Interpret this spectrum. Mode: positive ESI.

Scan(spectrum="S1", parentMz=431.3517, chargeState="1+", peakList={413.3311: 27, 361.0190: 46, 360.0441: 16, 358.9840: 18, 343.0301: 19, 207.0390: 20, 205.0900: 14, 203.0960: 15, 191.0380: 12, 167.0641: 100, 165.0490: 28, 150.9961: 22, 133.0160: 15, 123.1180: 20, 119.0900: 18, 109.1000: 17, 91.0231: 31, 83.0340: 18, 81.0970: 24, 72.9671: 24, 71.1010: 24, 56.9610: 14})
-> Ion formula probably C28H47O3+. Much of the strong signal is not assigned to this ion. Retention time: 41.0 min.

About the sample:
Organism or sample type: Homo sapiens
Mass spectrometer: Orbitrap Eclipse
Preparation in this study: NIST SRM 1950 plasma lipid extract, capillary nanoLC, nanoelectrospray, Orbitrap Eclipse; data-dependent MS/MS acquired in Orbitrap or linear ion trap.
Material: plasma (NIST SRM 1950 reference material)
Method: MS/MS in quadrupole linear ion trap
Data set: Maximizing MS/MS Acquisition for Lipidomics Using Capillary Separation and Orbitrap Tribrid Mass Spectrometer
